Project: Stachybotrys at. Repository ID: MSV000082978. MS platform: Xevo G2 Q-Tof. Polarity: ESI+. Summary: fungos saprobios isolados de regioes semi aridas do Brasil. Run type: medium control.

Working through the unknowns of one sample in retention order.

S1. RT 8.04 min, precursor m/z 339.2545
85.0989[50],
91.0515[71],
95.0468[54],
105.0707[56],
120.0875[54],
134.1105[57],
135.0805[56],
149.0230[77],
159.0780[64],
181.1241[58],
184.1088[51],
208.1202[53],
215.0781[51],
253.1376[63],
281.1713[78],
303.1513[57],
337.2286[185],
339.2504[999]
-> Small ions: 105.0707 C8H9+. Formula: undetermined. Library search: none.

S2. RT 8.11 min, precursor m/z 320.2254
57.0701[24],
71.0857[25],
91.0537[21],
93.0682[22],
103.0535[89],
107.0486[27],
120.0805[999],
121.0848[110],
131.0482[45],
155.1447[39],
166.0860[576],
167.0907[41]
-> [M+H]+ of C19H29NO3, probably Phe-C10:0, CCCCCCCCCC(=O)NC(Cc1ccccc1)C(=O)O. Class: Carboxylic acids and derivatives. Estimated probability 0.77.
Peak assignments: 103.0535: C8H7+; 120.0805: C8H10N+ phenylalanine immonium; 131.0482: C9H7O+ (C10H23NO2 lost); 166.0860: C9H12NO2+ (piece *NC(Cc1ccccc1)C(=O)O)
Ranked candidates for C19H29NO3 [M+H]+: Phe-C10:0, CCCCCCCCCC(=O)NC(Cc1ccccc1)C(=O)O: 0.77; something else: 0.23

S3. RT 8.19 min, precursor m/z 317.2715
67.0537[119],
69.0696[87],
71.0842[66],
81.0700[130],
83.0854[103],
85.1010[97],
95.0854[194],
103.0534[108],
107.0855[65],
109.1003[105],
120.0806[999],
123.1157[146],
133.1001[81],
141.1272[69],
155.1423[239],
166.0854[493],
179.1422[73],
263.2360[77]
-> Small ions: 120.0806 C8H10N+, 109.1003 C8H13+, 107.0855 C8H11+, 103.0534 C8H7+, 95.0854 C7H11+, 85.1010 C6H13+, 83.0854 C6H11+, 81.0700 C6H9+, 69.0696 C5H9+, 67.0537 C5H7+. Commonly read as 120.0806 (phenylalanine immonium), though other structures fit. Formula: undetermined. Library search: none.

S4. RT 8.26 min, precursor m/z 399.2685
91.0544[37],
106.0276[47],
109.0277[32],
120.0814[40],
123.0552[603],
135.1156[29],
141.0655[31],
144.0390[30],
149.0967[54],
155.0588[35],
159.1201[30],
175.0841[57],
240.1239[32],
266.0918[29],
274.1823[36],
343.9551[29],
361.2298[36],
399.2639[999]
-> Small ions: 149.0967 C10H13O+, 141.0655 C6H9N2O2+, 120.0814 C8H10N+, 91.0544 C7H7+. Formula: undetermined. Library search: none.

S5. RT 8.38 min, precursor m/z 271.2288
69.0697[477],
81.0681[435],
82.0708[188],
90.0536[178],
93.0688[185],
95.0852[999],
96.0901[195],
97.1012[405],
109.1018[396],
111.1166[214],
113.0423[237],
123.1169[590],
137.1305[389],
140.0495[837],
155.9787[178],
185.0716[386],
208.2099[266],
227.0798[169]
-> Best ion formula, uncertain: C16H31O3+. Some main peaks are unassigned, so the spectrum may be mixed.

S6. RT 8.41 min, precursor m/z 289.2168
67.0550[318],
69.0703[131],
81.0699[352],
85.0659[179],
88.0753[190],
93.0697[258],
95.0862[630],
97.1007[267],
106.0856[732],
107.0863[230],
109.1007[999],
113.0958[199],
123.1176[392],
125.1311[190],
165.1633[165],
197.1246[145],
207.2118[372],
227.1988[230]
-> Best ion formula, uncertain: C19H29O2+. A better scan would help confirm this. Estimated probability 0.86.
Peak assignments: 67.0550: C5H7+; 69.0703: C5H9+; 81.0699: C6H9+; 93.0697: C7H9+ (C12H20O2 lost); 95.0862: C7H11+ (C12H18O2 lost); 97.1007: C7H13+ (C12H16O2 lost); 109.1007: C8H13+ (C11H16O2 lost); 113.0958: C7H13O+ (C12H16O lost); 123.1176: C9H15+ (C10H14O2 lost); 125.1311: C9H17+ (C10H12O2 lost); 165.1633: C12H21+ (C7H8O2 lost)

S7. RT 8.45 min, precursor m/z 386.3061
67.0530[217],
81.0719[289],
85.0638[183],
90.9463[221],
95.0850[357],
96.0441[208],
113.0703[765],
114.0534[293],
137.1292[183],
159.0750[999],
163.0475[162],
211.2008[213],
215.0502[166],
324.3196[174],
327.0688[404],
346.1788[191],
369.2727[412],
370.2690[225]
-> Likely formula C20H39N3O4 ([M+H]+, ion C20H40N3O4+).

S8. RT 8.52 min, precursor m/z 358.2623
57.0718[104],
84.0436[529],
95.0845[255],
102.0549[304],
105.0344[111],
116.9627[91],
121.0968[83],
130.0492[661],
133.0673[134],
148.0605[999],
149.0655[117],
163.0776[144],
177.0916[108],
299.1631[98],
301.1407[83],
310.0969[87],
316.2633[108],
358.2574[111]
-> [M+H]+ of C19H35NO5; probably 2-(tetradecanoylamino)pentanedioic acid, CCCCCCCCCCCCCC(=O)NC(CCC(=O)O)C(=O)O or a near isomer. Class: Carboxylic acids and derivatives. Estimated probability 0.75.
Peak assignments: 84.0436: C4H6NO+; 95.0845: C7H11+; 102.0549: C4H8NO2+; 105.0344: C7H5O+; 130.0492: C5H8NO3+; 148.0605: C5H10NO4+; 177.0916: C11H13O2+ (C8H23NO3 lost); 358.2574: C19H36NO5+ precursor
Ranked candidates for C19H35NO5 [M+H]+: 2-(tetradecanoylamino)pentanedioic acid, CCCCCCCCCCCCCC(=O)NC(CCC(=O)O)C(=O)O: 0.43; something else: 0.57

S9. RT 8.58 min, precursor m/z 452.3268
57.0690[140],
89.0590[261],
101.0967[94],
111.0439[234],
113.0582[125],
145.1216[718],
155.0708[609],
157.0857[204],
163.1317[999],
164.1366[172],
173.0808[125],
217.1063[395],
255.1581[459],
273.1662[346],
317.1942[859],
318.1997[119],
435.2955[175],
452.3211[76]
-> [M+NH4]+ of C22H42O8; best candidate, uncertain: Bis[2-(2-butoxyethoxy)ethyl] hexandioate, CCCCOCCOCCOC(=O)CCCCC(=O)OCCOCCOCCCC. Estimated probability 0.69.
Peak assignments: 57.0690: C4H9+; 89.0590: C4H9O2+; 101.0967: C6H13O+; 111.0439: C6H7O2+; 145.1216: C8H17O2+; 155.0708: C8H11O3+; 157.0857: C8H13O3+; 163.1317: C8H19O3+; 173.0808: C8H13O4+; 217.1063: C10H17O5+; 435.2955: C22H43O8+ (NH3 lost); 452.3211: C22H46NO8+ precursor
Ranked candidates for C22H42O8 [M+NH4]+: Bis[2-(2-butoxyethoxy)ethyl] hexandioate, CCCCOCCOCCOC(=O)CCCCC(=O)OCCOCCOCCCC: 0.69; bis[2-[2-(2-methylpropoxy)ethoxy]ethyl] hexanedioate, CC(C)COCCOCCOC(=O)CCCCC(=O)OCCOCCOCC(C)C: 0.07; bis[2-(2-butoxyethoxy)ethyl] 3-methylpentanedioate, CCCCOCCOCCOC(=O)CC(C)CC(=O)OCCOCCOCCCC: 0.03; something else: 0.21

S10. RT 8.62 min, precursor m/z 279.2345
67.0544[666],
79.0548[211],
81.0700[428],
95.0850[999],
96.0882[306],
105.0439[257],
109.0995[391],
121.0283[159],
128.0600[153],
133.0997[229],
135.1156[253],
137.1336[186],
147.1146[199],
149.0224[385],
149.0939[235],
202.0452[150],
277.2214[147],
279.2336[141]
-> Composition C18H31O2+; not identified further. Some main peaks are unassigned, so the spectrum may be mixed.

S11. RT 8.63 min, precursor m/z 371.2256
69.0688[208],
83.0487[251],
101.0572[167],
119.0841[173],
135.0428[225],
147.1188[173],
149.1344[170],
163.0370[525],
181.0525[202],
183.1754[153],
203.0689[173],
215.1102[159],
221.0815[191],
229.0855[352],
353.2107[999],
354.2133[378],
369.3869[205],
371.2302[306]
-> Composition C23H31O4+; not identified further.

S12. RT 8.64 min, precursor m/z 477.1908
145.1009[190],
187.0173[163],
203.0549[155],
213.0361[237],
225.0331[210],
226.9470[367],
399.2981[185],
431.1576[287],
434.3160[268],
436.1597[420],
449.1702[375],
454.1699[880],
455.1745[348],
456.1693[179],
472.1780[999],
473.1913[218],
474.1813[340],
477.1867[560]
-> Small ions: 145.1009 C11H13+. Formula: undetermined. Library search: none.

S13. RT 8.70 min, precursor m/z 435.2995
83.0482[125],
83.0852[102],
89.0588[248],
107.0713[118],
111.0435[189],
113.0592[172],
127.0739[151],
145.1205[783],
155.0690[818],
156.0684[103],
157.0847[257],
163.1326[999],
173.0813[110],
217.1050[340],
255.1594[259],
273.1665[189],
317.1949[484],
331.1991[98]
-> [M+H]+ of C22H42O8; best candidate, uncertain: Bis[2-(2-butoxyethoxy)ethyl] hexandioate, CCCCOCCOCCOC(=O)CCCCC(=O)OCCOCCOCCCC. Estimated probability 0.64.
Peak assignments: 83.0482: C5H7O+; 83.0852: C6H11+; 89.0588: C4H9O2+; 111.0435: C6H7O2+; 113.0592: C6H9O2+; 155.0690: C8H11O3+; 157.0847: C8H13O3+; 163.1326: C8H19O3+; 173.0813: C8H13O4+; 317.1949: C16H29O6+ (C6H14O2 lost)
Ranked candidates for C22H42O8 [M+H]+: Bis[2-(2-butoxyethoxy)ethyl] hexandioate, CCCCOCCOCCOC(=O)CCCCC(=O)OCCOCCOCCCC: 0.64; bis[2-[2-(2-methylpropoxy)ethoxy]ethyl] hexanedioate, CC(C)COCCOCCOC(=O)CCCCC(=O)OCCOCCOCC(C)C: 0.08; bis[2-(2-butoxyethoxy)ethyl] 2-propylpropanedioate, CCCCOCCOCCOC(=O)C(CCC)C(=O)OCCOCCOCCCC: 0.04; bis[2-(2-butoxyethoxy)ethyl] 3-methylpentanedioate, CCCCOCCOCCOC(=O)CC(C)CC(=O)OCCOCCOCCCC: 0.03; something else: 0.21

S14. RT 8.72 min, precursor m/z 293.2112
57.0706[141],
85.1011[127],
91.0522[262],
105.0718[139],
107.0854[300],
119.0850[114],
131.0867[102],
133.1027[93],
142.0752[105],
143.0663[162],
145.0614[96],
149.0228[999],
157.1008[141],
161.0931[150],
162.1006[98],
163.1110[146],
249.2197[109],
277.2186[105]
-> Small ions: 119.0850 C9H11+, 107.0854 C8H11+, 85.1011 C6H13+, 57.0706 C4H9+. Formula: undetermined. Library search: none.

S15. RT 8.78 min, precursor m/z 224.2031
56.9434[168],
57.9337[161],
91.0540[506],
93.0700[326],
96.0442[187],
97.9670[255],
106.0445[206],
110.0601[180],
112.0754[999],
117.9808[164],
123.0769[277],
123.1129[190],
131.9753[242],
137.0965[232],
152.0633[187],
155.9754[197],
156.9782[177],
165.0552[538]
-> Best ion formula, uncertain: C14H26NO+. Some main peaks are unassigned, so the spectrum may be mixed.

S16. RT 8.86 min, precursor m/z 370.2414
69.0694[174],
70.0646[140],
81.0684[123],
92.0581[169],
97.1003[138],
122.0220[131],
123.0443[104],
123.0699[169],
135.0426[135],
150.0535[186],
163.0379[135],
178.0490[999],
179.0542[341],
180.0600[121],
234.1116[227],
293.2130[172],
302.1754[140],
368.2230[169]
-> Best ion formula, uncertain: C23H32NO3+. Estimated probability 0.59.
Peak assignments: 69.0694: C5H9+; 70.0646: C4H8N+; 97.1003: C7H13+; 123.0443: C7H7O2+; 150.0535: C8H8NO2+; 163.0379: C9H7O3+; 178.0490: C9H8NO3+ (C14H24 lost); 234.1116: C13H16NO3+ (C10H16 lost); 293.2130: C21H27N+•; 302.1754: C18H24NO3+ (C5H8 lost)

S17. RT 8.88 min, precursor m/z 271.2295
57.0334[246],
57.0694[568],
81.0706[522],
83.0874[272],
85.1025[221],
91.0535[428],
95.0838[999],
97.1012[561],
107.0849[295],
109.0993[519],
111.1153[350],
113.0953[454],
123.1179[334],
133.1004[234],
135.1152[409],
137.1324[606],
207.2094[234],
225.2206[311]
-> Likely formula C16H30O3 ([M+H]+, ion C16H31O3+).

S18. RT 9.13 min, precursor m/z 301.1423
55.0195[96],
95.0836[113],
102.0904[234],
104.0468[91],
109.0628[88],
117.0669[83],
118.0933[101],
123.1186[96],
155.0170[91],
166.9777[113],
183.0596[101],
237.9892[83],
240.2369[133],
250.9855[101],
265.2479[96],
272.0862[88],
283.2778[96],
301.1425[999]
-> Best ion formula, uncertain: C16H22NaO4+. A better scan would help confirm this.

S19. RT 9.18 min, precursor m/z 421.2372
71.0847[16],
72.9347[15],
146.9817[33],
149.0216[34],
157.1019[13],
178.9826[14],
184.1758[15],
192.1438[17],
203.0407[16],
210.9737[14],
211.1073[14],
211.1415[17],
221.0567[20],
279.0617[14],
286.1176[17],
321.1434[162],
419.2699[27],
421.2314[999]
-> [M+Na]+ of C18H39O7P; best candidate, uncertain: Tri(butoxyethyl)phosphate, CCCCOCCOP(=O)(OCCOCCCC)OCCOCCCC. Class: Organic phosphoric acids and derivatives. Estimated probability 0.58.
Peak assignments: 71.0847: C5H11+; 146.9817: C2H5NaO4P+; 157.1019: C12H13+; 279.0617: C8H17NaO7P+ (C10H22 lost); 321.1434: C12H27NaO6P+ (C6H12O lost); 421.2314: C18H39NaO7P+ precursor
Ranked candidates for C18H39O7P [M+Na]+: Tri(butoxyethyl)phosphate, CCCCOCCOP(=O)(OCCOCCCC)OCCOCCCC: 0.78; something else: 0.22

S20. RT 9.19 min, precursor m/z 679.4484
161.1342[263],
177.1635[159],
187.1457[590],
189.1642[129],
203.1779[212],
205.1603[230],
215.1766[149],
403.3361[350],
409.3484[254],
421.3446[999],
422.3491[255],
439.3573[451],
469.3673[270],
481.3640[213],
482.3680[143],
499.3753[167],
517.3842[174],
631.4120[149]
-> Likely formula C38H62O10 ([M+H]+, ion C38H63O10+). Estimated probability 0.79.
Peak assignments: 177.1635: C13H21+; 189.1642: C14H21+; 203.1779: C15H23+; 409.3484: C29H45O+; 421.3446: C30H45O+; 439.3573: C30H47O2+; 469.3673: C31H49O3+; 481.3640: C32H49O3+ (C6H14O7 lost); 499.3753: C32H51O4+ (C6H12O6 lost); 517.3842: C32H53O5+ (C6H10O5 lost)

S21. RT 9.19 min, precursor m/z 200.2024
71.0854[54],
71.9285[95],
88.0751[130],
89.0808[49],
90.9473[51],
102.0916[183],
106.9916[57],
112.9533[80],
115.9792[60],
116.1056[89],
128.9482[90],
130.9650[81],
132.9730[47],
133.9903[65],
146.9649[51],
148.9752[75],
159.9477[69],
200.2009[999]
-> Likely formula C12H25NO ([M+H]+, ion C12H26NO+).

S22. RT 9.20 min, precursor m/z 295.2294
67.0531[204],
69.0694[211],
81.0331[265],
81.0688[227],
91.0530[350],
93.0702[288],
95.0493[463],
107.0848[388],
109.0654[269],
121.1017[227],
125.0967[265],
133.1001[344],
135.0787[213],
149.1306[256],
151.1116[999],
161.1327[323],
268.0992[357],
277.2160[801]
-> Tentatively the lipid FA 18:3;O (C18H30O3, [M+H]+). Estimated probability 0.53.
Peak assignments: 67.0531: C5H7+; 69.0694: C5H9+; 81.0331: C5H5O+; 81.0688: C6H9+; 91.0530: C7H7+; 93.0702: C7H9+; 95.0493: C6H7O+; 107.0848: C8H11+ (C10H20O3 lost); 109.0654: C7H9O+ (C11H22O2 lost); 121.1017: C9H13+ (C9H18O3 lost); 125.0967: C8H13O+ (C10H18O2 lost); 133.1001: C10H13+ (C8H18O3 lost); 151.1116: C10H15O+ (C8H16O2 lost); 161.1327: C12H17+ (C6H14O3 lost); 277.2160: C18H29O2+ (H2O lost)

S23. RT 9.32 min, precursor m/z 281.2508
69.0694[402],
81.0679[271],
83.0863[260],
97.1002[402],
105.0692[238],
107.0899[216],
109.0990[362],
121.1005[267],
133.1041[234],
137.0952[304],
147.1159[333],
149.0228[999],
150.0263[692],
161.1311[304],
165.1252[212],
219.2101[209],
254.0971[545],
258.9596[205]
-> Composition C18H33O2+; not identified further. Some main peaks are unassigned, so the spectrum may be mixed.

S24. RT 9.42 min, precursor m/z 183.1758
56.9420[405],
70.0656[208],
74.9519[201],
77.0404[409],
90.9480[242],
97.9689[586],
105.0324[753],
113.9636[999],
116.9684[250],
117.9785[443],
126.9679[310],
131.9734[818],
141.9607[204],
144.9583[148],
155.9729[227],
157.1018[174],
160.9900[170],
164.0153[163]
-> Formula: undetermined. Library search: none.

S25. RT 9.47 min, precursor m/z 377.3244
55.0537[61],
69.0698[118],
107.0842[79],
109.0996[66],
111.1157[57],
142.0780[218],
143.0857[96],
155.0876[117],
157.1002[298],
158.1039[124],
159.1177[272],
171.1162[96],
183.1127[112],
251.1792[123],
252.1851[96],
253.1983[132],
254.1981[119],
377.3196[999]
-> Small ions: 171.1162 C13H15+, 157.1002 C12H13+, 143.0857 C11H11+, 111.1157 C8H15+, 69.0698 C5H9+, 55.0537 C4H7+. Formula: undetermined. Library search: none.
